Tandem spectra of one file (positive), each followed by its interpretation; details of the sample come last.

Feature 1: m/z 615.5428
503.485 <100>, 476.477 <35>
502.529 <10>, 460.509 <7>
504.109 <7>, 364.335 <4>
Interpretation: Reads as inorganic or metal-containing ion. A better scan would help confirm this. Confidence 0.78. It comes off at 19.5 min.

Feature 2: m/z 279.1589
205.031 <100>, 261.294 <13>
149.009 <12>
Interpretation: The ion is C16H23O4+. A better scan would help confirm this. Some main peaks are unassigned, so the spectrum may be mixed. It comes off at 19.4 min.

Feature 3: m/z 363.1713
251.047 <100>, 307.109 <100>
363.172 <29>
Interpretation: Best ion formula, uncertain: C20H28O4P+. Class: Organic phosphoric acids and derivatives. Confidence 0.54. It comes off at 19.7 min.
Assigned peaks: m/z 251.047 C12H12O4P+; m/z 307.109 C16H20O4P+; m/z 363.172 C20H28O4P+ (precursor)
Candidates for C20H27O4P [M+H]+, with the chance of each: bis(4-tert-butylphenyl) hydrogen phosphate, CC(C)(C)c1ccc(OP(=O)(O)Oc2ccc(C(C)(C)C)cc2)cc1 0.23; bis(2-tert-butylphenyl) hydrogen phosphate, CC(C)(C)c1ccccc1OP(=O)(O)Oc1ccccc1C(C)(C)C 0.08; other 0.69

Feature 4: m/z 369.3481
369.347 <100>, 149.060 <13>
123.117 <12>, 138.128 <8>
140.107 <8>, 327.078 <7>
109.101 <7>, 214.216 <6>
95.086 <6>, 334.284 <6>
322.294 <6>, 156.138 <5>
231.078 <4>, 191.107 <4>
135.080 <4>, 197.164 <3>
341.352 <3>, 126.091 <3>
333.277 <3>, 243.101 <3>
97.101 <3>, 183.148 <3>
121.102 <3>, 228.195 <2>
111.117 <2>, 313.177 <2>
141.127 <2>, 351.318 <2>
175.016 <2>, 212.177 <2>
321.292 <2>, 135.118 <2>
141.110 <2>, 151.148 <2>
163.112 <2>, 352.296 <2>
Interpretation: Small ions: 151.148 C11H19+, 138.128 C9H16N+, 135.118 C10H15+, 123.117 C9H15+, 121.102 C9H13+, 111.117 C8H15+, 109.101 C8H13+, 97.101 C7H13+, 95.086 C7H11+. It comes off at 19.5 min.

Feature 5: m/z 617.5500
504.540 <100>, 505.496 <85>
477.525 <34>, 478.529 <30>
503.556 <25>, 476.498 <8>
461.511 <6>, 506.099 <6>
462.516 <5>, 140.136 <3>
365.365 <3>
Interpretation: Reads as inorganic or metal-containing ion. A better scan would help confirm this. Confidence 0.77. It comes off at 19.6 min.

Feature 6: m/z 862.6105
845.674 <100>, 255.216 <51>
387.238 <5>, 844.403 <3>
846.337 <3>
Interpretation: Best ion formula, uncertain: C42H88NO16+. A better scan would help confirm this. Some main peaks are unassigned, so the spectrum may be mixed. It comes off at 19.2 min.

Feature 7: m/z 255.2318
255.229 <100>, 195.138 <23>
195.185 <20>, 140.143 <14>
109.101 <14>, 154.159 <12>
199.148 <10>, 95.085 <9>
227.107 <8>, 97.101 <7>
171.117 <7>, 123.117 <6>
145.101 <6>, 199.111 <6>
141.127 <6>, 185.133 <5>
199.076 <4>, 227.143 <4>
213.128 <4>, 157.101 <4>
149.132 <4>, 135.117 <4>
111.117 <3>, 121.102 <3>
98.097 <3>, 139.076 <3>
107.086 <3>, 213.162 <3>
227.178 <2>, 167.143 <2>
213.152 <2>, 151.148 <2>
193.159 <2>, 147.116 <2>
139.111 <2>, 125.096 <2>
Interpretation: Small ions: 151.148 C11H19+, 123.117 C9H15+, 111.117 C8H15+, 109.101 C8H13+, 97.101 C7H13+, 95.085 C7H11+. It comes off at 19.1 min.

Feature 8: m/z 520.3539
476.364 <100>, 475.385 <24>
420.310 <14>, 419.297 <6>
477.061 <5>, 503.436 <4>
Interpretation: Best ion formula, uncertain: C30H51NO4P+. A better scan would help confirm this. Confidence 0.73. It comes off at 19.7 min.

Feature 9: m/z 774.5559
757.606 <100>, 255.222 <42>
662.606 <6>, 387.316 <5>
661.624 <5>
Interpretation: The ion is C38H80NO14+. A better scan would help confirm this. Some main peaks are unassigned, so the spectrum may be mixed. It comes off at 19.7 min.

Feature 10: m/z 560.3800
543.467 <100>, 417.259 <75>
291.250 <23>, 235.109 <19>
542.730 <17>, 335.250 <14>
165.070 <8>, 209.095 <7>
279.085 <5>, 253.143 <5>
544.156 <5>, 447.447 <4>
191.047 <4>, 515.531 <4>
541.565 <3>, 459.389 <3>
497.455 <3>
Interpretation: Best ion formula, uncertain: C29H54NO9+. A better scan would help confirm this. Some main peaks are unassigned, so the spectrum may be mixed. It comes off at 19.6 min.

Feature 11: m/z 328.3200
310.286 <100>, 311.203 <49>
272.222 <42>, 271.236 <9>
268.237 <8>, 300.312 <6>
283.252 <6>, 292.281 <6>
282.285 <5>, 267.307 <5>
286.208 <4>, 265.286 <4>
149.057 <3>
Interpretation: Best ion formula, uncertain: C20H42NO2+. Confidence 0.87. It comes off at 19.5 min.

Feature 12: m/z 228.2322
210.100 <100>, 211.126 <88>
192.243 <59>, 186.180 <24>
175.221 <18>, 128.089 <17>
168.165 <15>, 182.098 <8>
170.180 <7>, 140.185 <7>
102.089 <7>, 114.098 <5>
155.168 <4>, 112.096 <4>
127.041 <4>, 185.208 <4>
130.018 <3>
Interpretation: Best ion formula, uncertain: C14H30NO+. A better scan would help confirm this. Some main peaks are unassigned, so the spectrum may be mixed. It comes off at 19.5 min.

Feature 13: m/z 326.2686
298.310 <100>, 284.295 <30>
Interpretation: Best ion formula, uncertain: C19H36NO3+. A better scan would help confirm this. It comes off at 19.1 min.

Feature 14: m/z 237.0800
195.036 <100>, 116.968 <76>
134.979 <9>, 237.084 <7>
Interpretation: Likely calcium adduct ion: CaC8H21O3S+. Confidence 0.93. It comes off at 19.5 min.

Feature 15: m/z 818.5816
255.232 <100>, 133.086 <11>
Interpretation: [M+NH4]+ of C40H80O15; probably CCCCCCCCCCCCCC(=O)OCCOCCOCCOCCOCCOCCOCCOCCOCCOCCOCCOCCOCCO or a near isomer. Confidence 0.77. It comes off at 19.4 min.
Assigned peaks: m/z 133.086 C6H13O3+; m/z 255.232 C16H31O2+
Candidates for C40H80O15 [M+NH4]+, with the chance of each: CCCCCCCCCCCCCC(=O)OCCOCCOCCOCCOCCOCCOCCOCCOCCOCCOCCOCCOCCO 0.77; other 0.23

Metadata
Organism: Homo sapiens
Acquired on: LTQ Orbitrap Velos
Study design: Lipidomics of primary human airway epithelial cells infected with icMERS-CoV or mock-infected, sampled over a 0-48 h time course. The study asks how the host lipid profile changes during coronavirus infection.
Material: primary human airway epithelial cells
Treatment: mock infection
Time: 0 h
Method: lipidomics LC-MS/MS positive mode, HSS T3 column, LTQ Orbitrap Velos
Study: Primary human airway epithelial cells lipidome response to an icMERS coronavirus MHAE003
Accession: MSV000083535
